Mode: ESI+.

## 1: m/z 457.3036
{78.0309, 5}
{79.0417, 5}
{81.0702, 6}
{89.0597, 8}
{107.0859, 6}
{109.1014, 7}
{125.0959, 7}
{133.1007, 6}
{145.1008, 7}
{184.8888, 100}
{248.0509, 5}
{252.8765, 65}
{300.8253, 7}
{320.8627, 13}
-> Low-mass fragments fit 145.1008 C11H13+, 133.1007 C10H13+, 109.1014 C8H13+, 107.0859 C8H11+, 89.0597 C4H9O2+, 81.0702 C6H9+. Formula: undetermined. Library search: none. RT 627 s.

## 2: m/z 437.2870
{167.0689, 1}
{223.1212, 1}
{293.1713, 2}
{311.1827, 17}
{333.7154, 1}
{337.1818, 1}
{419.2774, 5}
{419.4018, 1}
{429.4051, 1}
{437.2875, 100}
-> Formula: undetermined. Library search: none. RT 642 s.

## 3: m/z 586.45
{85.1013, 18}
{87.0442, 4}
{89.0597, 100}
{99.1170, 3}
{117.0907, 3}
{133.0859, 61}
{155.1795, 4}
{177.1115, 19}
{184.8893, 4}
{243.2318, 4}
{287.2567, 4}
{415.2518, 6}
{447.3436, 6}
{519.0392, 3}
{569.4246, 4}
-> Low-mass fragments fit 133.0859 C6H13O3+, 89.0597 C4H9O2+, 85.1013 C6H13+. Possible markers: 133.0859 (polyethylene glycol unit), 89.0597 (polyethylene glycol unit). Formula: undetermined. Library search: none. RT 636 s.

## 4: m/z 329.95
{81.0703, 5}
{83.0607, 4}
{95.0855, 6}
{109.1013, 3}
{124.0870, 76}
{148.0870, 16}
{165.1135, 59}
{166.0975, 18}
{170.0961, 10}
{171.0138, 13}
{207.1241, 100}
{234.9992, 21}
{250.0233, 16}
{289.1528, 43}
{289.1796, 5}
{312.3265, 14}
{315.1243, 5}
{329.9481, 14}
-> Low-mass fragments fit 124.0870 C6H10N3+, 95.0855 C7H11+. Formula: undetermined. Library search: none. RT 616 s.

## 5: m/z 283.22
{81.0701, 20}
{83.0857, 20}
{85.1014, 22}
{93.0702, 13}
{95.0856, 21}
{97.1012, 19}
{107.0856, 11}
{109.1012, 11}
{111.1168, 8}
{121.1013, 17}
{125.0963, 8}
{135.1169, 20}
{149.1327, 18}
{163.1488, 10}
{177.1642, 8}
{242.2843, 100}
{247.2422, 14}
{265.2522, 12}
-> Low-mass fragments fit 163.1488 C12H19+, 149.1327 C11H17+, 135.1169 C10H15+, 121.1013 C9H13+, 111.1168 C8H15+, 109.1012 C8H13+, 107.0856 C8H11+, 97.1012 C7H13+, 95.0856 C7H11+, 93.0702 C7H9+, 85.1014 C6H13+, 83.0857 C6H11+, 81.0701 C6H9+. Formula: undetermined. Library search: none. RT 641 s.

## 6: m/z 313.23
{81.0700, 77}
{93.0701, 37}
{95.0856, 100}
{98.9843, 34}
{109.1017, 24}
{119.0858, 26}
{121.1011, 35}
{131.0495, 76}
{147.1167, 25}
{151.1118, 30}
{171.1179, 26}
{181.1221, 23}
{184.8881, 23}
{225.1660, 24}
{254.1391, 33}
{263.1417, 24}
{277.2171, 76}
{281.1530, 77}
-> Low-mass fragments fit 151.1118 C10H15O+, 121.1011 C9H13+, 109.1017 C8H13+, 95.0856 C7H11+, 93.0701 C7H9+, 81.0700 C6H9+. Formula: undetermined. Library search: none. RT 617 s.

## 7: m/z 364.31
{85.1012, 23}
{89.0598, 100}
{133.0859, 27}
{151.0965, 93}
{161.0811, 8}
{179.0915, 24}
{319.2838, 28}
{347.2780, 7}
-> Low-mass fragments fit 161.0811 C7H13O4+, 133.0859 C6H13O3+, 89.0598 C4H9O2+, 85.1012 C6H13+. Possible markers: 133.0859 (polyethylene glycol unit), 89.0598 (polyethylene glycol unit). Formula: undetermined. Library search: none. RT 670 s.

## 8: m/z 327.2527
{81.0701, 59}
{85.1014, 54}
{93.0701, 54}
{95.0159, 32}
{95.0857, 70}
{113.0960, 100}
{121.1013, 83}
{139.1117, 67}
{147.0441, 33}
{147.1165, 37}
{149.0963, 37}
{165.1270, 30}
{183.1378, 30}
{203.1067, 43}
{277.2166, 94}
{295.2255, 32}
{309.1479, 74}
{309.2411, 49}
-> Low-mass fragments fit 139.1117 C9H15O+, 121.1013 C9H13+, 113.0960 C7H13O+, 95.0857 C7H11+, 93.0701 C7H9+, 85.1014 C6H13+, 81.0701 C6H9+. Formula: undetermined. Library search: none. RT 605 s.

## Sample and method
Source given for the study: environmental samples
Mass spectrometer: Q Exactive
Extract: PPL solid phase extraction
Material: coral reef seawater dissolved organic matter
Setting: coral reef
Title: Coral Reef DOM - HRAMP
Repository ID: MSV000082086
